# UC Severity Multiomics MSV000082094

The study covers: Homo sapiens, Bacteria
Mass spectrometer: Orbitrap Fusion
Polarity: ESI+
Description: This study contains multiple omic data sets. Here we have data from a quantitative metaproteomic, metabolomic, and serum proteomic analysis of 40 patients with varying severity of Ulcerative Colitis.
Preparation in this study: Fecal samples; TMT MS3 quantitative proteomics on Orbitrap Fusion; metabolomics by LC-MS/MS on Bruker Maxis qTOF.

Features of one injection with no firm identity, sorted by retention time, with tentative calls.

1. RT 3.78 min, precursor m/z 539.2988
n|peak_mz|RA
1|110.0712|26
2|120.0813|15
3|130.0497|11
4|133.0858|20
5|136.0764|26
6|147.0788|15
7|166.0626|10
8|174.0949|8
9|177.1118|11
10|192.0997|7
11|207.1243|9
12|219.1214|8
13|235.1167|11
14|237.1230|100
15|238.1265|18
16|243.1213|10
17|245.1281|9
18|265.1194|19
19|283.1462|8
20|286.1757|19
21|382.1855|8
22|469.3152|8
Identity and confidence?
Low-mass fragments fit 136.0764 C8H10NO+, 130.0497 C5H8NO3+, 120.0813 C8H10N+. Possible markers: 136.0764 (tyrosine immonium).

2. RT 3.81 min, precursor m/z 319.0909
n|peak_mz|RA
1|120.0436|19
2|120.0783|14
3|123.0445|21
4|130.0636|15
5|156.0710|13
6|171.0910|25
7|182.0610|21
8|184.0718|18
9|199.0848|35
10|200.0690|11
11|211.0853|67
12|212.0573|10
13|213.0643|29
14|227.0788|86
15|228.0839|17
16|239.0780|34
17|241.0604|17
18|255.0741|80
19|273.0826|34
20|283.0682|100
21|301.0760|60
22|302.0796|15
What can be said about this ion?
Ion C15H15N2O6+, likely [M+H]+ of C15H14N2O6; structure open. (p = 0.93).
Peak formulas, by exact mass: 120.0436 = C7H6NO+ (loss of C8H9NO5); 123.0445 = C7H7O2+ (loss of C8H8N2O4); 130.0636 = C9H8N+ (loss of C6H7NO6); 171.0910 = C11H11N2+ (loss of C4H4O6); 182.0610 = C12H8NO+ (loss of C3H7NO5); 184.0718 = C9H12O4+•; 199.0848 = C12H11N2O+ (loss of C3H4O5); 200.0690 = C12H10NO2+ (loss of C3H5NO4); 211.0853 = C13H11N2O+ (loss of C2H4O5); 212.0573 = C12H8N2O2+•; 213.0643 = C12H9N2O2+ (loss of C3H6O4); 239.0780 = C11H13NO5+•; 241.0604 = C13H9N2O3+ (loss of C2H6O3); 255.0741 = C14H11N2O3+ (loss of CH2O2 + H2O)

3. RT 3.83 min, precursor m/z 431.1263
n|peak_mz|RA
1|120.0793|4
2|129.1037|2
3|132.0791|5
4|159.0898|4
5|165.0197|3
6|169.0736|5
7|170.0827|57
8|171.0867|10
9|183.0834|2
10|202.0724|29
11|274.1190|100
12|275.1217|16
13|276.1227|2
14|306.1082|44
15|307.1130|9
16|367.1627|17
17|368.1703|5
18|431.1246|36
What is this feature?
Ion formula probably C22H19N6O2S+. (p = 0.57).
Structure candidates for C22H18N6O2S [M+H]+, most likely first: O=S(=O)(Nc1ccccn1)c1ccc(N=Nc2ccc(Nc3ccncc3)cc2)cc1 (in silico) (0.16); none of these (0.84)
Peak formulas, by exact mass: 120.0793 = C8H10N+; 170.0827 = C11H10N2+•; 202.0724 = C9H8N5O+; 274.1190 = C17H14N4+•; 367.1627 = C22H19N6+ (loss of O2S); 431.1246 = C22H19N6O2S+ precursor
